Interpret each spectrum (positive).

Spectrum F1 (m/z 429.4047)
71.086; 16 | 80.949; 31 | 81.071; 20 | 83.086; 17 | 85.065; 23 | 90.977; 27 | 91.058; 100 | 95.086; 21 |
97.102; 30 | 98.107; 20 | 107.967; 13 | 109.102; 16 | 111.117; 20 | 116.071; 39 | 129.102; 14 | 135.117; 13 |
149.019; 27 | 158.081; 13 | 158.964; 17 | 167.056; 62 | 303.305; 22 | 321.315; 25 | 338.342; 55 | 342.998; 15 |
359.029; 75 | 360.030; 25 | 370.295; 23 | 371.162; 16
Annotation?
Likely siloxane background ion. A better scan would help confirm this. Estimated probability 0.93. Retention 641 s.

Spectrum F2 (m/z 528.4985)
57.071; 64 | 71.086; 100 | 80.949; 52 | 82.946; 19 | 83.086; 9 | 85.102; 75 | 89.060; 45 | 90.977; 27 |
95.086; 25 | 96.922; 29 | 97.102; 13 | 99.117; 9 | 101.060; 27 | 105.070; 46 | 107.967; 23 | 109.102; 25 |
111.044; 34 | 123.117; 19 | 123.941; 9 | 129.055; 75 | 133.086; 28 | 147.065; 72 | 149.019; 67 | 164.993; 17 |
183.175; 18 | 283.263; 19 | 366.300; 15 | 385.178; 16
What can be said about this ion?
Tentative composition C32H66NO4+. Another ion of the same compound would help confirm this. Estimated probability 0.89. Retention 642 s.
Peak formulas, by exact mass: m/z 183.175 C12H23O+ | m/z 147.065 C6H11O4+ | m/z 129.055 C6H9O3+ | m/z 111.044 C6H7O2+ | m/z 109.102 C8H13+ | m/z 105.070 C8H9+ | m/z 101.060 C5H9O2+ | m/z 99.117 C7H15+ | m/z 97.102 C7H13+ | m/z 95.086 C7H11+ | m/z 85.102 C6H13+ | m/z 83.086 C6H11+ | m/z 71.086 C5H11+ | m/z 57.071 C4H9+

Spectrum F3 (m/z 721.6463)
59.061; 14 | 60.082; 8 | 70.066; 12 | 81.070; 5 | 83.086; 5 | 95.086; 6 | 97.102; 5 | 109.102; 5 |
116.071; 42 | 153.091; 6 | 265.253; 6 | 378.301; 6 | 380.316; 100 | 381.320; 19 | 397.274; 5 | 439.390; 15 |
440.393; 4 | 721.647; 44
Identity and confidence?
By mass alone: 116.071 C5H10NO2+, 95.086 C7H11+, 70.066 C4H8N+, 60.082 C3H10N+, 59.061 C2H7N2+. Tentative formulas, best first: C44H85N2O5+ 0.23. Retention 646 s.

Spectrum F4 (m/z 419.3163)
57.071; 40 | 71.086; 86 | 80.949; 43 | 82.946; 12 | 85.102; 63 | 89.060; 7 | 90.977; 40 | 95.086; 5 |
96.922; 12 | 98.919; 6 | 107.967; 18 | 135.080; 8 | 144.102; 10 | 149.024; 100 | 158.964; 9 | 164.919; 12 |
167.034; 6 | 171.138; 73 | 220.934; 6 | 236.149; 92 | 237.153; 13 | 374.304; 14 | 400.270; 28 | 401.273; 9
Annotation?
By mass alone: 144.102 C7H14NO2+, 95.086 C7H11+, 89.060 C4H9O2+, 85.102 C6H13+, 71.086 C5H11+, 57.071 C4H9+. Retention 651 s.

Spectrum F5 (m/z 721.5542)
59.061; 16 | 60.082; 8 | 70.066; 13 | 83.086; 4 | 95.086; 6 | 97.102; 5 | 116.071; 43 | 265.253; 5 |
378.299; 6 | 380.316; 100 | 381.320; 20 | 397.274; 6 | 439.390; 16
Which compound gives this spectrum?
By mass alone: 116.071 C5H10NO2+, 95.086 C7H11+, 70.066 C4H8N+, 60.082 C3H10N+, 59.061 C2H7N2+. Retention 641 s.

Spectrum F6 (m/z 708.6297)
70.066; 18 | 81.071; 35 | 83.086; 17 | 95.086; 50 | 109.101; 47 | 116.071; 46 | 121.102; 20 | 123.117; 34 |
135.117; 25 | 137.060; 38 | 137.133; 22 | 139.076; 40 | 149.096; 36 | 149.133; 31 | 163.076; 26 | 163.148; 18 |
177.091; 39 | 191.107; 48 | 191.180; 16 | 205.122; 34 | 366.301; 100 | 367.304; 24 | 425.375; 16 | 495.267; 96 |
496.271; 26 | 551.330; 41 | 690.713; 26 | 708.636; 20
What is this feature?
By mass alone: 163.148 C12H19+, 149.133 C11H17+, 137.133 C10H17+, 135.117 C10H15+, 121.102 C9H13+, 116.071 C5H10NO2+, 109.101 C8H13+, 95.086 C7H11+, 83.086 C6H11+, 81.071 C6H9+, 70.066 C4H8N+. Retention 645 s.

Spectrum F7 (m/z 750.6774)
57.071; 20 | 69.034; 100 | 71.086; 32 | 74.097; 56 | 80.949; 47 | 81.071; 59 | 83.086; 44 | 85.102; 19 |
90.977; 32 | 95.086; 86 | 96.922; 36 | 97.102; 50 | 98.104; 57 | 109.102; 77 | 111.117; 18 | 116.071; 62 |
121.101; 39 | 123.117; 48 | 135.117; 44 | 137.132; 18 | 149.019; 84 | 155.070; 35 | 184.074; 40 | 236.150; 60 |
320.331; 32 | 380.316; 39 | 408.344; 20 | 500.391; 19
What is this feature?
By mass alone: 135.117 C10H15+, 121.101 C9H13+, 116.071 C5H10NO2+, 111.117 C8H15+, 109.102 C8H13+, 97.102 C7H13+, 95.086 C7H11+, 85.102 C6H13+, 83.086 C6H11+, 81.071 C6H9+, 74.097 C4H12N+, 71.086 C5H11+, 69.034 C4H5O+, 57.071 C4H9+. Retention 651 s.

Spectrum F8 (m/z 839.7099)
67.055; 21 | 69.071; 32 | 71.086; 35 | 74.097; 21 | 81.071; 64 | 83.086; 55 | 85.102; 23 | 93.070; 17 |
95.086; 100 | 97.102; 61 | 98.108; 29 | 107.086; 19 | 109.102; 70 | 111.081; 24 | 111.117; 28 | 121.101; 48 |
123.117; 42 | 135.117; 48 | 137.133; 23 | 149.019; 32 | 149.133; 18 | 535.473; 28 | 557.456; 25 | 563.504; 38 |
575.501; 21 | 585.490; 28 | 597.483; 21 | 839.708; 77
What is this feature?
Tentative composition C52H96NaO6+. Retention 658 s.
Peak formulas, by exact mass: m/z 839.708 C52H96NaO6+ (precursor) | m/z 575.501 C35H68NaO4+ | m/z 149.133 C11H17+ | m/z 137.133 C10H17+ | m/z 135.117 C10H15+ | m/z 121.101 C9H13+ | m/z 111.117 C8H15+ | m/z 111.081 C7H11O+ | m/z 109.102 C8H13+ | m/z 107.086 C8H11+ | m/z 97.102 C7H13+ | m/z 95.086 C7H11+ | m/z 93.070 C7H9+ | m/z 85.102 C6H13+ | m/z 83.086 C6H11+ | m/z 81.071 C6H9+ | m/z 71.086 C5H11+ | m/z 69.071 C5H9+ | m/z 67.055 C5H7+

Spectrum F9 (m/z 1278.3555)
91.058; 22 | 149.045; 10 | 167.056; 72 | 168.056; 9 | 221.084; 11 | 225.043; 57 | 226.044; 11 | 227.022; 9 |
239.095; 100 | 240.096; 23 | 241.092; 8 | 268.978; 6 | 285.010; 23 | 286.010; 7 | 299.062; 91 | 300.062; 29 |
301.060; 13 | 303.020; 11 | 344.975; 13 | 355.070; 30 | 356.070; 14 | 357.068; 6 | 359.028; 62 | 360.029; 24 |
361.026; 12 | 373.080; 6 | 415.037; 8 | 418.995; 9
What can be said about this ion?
Likely siloxane background ion. Estimated probability 0.95. Retention 648 s.

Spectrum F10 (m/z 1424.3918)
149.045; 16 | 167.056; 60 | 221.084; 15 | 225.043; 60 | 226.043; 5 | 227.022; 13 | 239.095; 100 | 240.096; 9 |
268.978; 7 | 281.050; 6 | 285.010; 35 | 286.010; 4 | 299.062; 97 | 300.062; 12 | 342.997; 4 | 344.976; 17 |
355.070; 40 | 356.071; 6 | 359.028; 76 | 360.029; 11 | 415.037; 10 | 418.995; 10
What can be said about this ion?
Likely siloxane background ion. Estimated probability 0.95. Retention 654 s.

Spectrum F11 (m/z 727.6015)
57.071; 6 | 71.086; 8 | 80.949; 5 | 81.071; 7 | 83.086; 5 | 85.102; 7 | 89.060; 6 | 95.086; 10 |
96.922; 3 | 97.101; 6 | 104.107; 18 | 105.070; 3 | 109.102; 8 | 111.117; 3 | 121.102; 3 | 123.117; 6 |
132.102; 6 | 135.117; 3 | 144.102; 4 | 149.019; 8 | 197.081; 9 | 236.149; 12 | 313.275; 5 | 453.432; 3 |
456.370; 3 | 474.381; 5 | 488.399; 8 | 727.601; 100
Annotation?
By mass alone: 144.102 C7H14NO2+, 135.117 C10H15+, 132.102 C6H14NO2+, 121.102 C9H13+, 111.117 C8H15+, 109.102 C8H13+, 105.070 C8H9+, 104.107 C5H14NO+, 97.101 C7H13+, 95.086 C7H11+, 89.060 C4H9O2+, 85.102 C6H13+, 83.086 C6H11+, 81.071 C6H9+, 71.086 C5H11+. Retention 651 s.

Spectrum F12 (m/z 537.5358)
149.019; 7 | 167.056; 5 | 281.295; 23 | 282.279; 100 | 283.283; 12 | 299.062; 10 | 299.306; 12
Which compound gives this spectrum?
Likely N-[2-(hexadecanoylamino)ethyl]hexadecanamide, CCCCCCCCCCCCCCCC(=O)NCCNC(=O)CCCCCCCCCCCCCCC or a close isomer (C34H68N2O2, [M+H]+). Estimated probability 0.70. Retention 653 s.
Peak formulas, by exact mass: m/z 299.306 C18H39N2O+ | m/z 282.279 C18H36NO+ | m/z 281.295 C18H37N2+
Ranked candidates for C34H68N2O2 [M+H]+: 0.70 N-[2-(hexadecanoylamino)ethyl]hexadecanamide, CCCCCCCCCCCCCCCC(=O)NCCNC(=O)CCCCCCCCCCCCCCC | 0.04 2-hexyl-N-[2-(2-hexyldecanoylamino)ethyl]decanamide, CCCCCCCCC(CCCCCC)C(=O)NCCNC(=O)C(CCCCCC)CCCCCCCC | 0.26 something else

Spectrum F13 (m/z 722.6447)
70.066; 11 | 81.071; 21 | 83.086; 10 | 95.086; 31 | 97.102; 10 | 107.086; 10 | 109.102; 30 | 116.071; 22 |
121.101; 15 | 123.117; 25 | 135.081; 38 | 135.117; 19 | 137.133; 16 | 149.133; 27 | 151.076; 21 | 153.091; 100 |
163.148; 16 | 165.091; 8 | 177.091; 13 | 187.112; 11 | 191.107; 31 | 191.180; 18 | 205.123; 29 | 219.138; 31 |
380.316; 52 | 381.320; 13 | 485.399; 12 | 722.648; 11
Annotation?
Tentative formulas, best first: C48H84NO3+ 0.88. If C48H84NO3+: assigned ions: 380.316 C23H42NO3+, 219.138 C14H19O2+, 205.123 C13H17O2+, 191.180 C14H23+, 191.107 C12H15O2+, 187.112 C13H15O+, 177.091 C11H13O2+, 165.091 C10H13O2+, 163.148 C12H19+, 153.091 C9H13O2+, 151.076 C9H11O2+, 149.133 C11H17+, 137.133 C10H17+, 135.117 C10H15+, 135.081 C9H11O+, 121.101 C9H13+, 109.102 C8H13+, 107.086 C8H11+, 97.102 C7H13+, 95.086 C7H11+, 83.086 C6H11+, 81.071 C6H9+. Retention 657 s.

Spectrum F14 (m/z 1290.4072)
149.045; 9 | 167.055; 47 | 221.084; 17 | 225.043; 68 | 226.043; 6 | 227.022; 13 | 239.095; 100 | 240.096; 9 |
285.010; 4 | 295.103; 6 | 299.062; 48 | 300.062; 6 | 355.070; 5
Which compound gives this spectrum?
Likely siloxane background ion. Estimated probability 0.95. Retention 652 s.

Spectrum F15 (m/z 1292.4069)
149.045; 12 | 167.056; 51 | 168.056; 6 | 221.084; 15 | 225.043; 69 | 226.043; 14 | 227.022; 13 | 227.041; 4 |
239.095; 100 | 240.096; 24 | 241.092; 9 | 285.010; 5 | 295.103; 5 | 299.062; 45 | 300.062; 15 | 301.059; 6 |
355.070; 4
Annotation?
Likely siloxane background ion. Estimated probability 0.95. Retention 652 s.

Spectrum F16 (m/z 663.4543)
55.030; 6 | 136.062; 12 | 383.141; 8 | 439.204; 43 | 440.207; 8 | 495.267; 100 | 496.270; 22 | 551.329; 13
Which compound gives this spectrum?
[M+H]+ of C42H63O4P, probably Tris(2,4-di-tert-butylphenyl)phosphate, CC(C)(C)c1ccc(OP(=O)(Oc2ccc(C(C)(C)C)cc2C(C)(C)C)Oc2ccc(C(C)(C)C)cc2C(C)(C)C)c(C(C)(C)C)c1. Estimated probability 0.81. Retention 657 s.
Peak formulas, by exact mass: m/z 551.329 C34H48O4P+ | m/z 495.267 C30H40O4P+ | m/z 439.204 C26H32O4P+ | m/z 383.141 C22H24O4P+
Ranked candidates for C42H63O4P [M+H]+: 0.81 Tris(2,4-di-tert-butylphenyl)phosphate, CC(C)(C)c1ccc(OP(=O)(Oc2ccc(C(C)(C)C)cc2C(C)(C)C)Oc2ccc(C(C)(C)C)cc2C(C)(C)C)c(C(C)(C)C)c1 | 0.19 something else

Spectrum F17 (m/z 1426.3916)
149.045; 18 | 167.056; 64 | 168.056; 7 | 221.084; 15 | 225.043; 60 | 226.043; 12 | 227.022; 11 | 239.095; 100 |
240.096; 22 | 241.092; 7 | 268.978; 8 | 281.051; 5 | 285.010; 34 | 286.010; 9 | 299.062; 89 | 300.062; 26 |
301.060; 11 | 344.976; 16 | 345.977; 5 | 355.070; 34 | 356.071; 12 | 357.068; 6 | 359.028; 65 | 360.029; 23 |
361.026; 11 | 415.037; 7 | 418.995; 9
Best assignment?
Likely siloxane background ion. Estimated probability 0.95. Retention 654 s.

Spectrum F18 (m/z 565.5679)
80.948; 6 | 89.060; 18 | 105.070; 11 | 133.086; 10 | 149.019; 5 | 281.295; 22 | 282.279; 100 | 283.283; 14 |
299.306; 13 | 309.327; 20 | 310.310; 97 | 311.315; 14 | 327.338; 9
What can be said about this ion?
Likely N-[2-(hexadecanoylamino)ethyl]octadecanamide, CCCCCCCCCCCCCCCCCC(=O)NCCNC(=O)CCCCCCCCCCCCCCC or a close isomer (C36H72N2O2, [M+H]+). Estimated probability 0.72. Retention 650 s.
Peak formulas, by exact mass: m/z 327.338 C20H43N2O+ | m/z 310.310 C20H40NO+ | m/z 309.327 C20H41N2+ | m/z 299.306 C18H39N2O+ | m/z 282.279 C18H36NO+ | m/z 281.295 C18H37N2+ | m/z 105.070 C8H9+
Ranked candidates for C36H72N2O2 [M+H]+: 0.72 N-[2-(hexadecanoylamino)ethyl]octadecanamide, CCCCCCCCCCCCCCCCCC(=O)NCCNC(=O)CCCCCCCCCCCCCCC | 0.28 something else

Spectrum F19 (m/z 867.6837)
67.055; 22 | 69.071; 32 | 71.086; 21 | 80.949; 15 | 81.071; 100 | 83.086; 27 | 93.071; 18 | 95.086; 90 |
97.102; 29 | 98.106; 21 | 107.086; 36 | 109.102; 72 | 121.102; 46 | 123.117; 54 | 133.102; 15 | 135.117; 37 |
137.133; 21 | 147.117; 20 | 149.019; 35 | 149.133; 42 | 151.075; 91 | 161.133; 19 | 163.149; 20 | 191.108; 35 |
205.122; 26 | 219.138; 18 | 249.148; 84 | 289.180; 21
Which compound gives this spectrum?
By mass alone: 163.149 C12H19+, 161.133 C12H17+, 149.133 C11H17+, 147.117 C11H15+, 137.133 C10H17+, 135.117 C10H15+, 133.102 C10H13+, 121.102 C9H13+, 109.102 C8H13+, 107.086 C8H11+, 97.102 C7H13+, 95.086 C7H11+, 93.071 C7H9+, 83.086 C6H11+, 81.071 C6H9+, 71.086 C5H11+, 69.071 C5H9+, 67.055 C5H7+. Retention 653 s.

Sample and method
Organism or sample type: Mus musculus
MS platform: Q Exactive Plus
Study design: Neuro-2a cells were exposed to the neonicotinoids imidacloprid and acetamiprid at two doses, alongside untreated controls. Non-targeted lipidomics and metabolomics were used to assess changes in cellular profiles.
Treatment: imidacloprid
Strain: Neuro-2a
Material: cells
Dataset: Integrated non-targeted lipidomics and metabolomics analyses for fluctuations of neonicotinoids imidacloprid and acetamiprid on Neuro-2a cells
Keywords: imidacloprid, acetamiprid, Neuro-2a cells, lipidomics, metabolomics
